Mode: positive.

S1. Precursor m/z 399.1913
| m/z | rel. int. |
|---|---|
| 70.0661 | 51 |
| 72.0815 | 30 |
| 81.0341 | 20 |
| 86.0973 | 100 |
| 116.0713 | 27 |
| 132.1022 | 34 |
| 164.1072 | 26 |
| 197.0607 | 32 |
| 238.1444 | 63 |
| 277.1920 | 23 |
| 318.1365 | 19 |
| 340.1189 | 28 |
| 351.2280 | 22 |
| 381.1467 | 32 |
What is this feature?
Neutral losses: C3H9N to 340.1189. By mass alone: 132.1022 C6H14NO2+, 116.0713 C5H10NO2+, 86.0973 C5H12N+, 81.0341 C5H5O+, 72.0815 C4H10N+. RT = 547 s

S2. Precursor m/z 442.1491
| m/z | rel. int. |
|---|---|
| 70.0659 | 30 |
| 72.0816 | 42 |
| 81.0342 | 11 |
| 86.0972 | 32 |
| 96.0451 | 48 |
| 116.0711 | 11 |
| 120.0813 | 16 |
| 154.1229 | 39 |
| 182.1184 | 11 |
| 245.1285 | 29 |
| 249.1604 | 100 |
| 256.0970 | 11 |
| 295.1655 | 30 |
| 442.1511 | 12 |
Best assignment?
By mass alone: 154.1229 C9H16NO+, 120.0813 C8H10N+, 116.0711 C5H10NO2+, 96.0451 C5H6NO+, 86.0972 C5H12N+, 81.0342 C5H5O+, 72.0816 C4H10N+, 70.0659 C4H8N+. RT = 547 s

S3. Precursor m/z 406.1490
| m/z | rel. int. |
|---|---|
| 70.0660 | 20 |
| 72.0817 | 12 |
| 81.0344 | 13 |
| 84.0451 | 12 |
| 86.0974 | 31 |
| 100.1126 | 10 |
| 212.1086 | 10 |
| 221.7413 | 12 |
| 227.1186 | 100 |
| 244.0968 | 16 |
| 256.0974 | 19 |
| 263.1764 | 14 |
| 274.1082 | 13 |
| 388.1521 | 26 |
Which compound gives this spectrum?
Neutral losses: C5H8O4 to 274.1082, C6H10O5 to 244.0968. By mass alone: 100.1126 C6H14N+, 84.0451 C4H6NO+, 81.0344 C5H5O+, 70.0660 C4H8N+. RT = 547 s

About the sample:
Source given for the study: cereal vinegar sediment (food)
Instrument: Q Exactive HF-X
Preparation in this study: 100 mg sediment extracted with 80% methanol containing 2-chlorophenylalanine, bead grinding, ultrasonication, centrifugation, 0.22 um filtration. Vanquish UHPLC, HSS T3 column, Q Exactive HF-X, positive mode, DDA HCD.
Study design: Untargeted LC-MS/MS profiling of the metabolite composition of cereal vinegar sediment, a precipitate from traditional grain vinegar. Runs are replicate extracts of the same sediment in positive mode; the hepatoprotective mouse study is not part of these runs.
Material: cereal vinegar sediment
Method: positive mode, HSS T3, Q Exactive HF-X
Extract: 80% methanol
Dataset: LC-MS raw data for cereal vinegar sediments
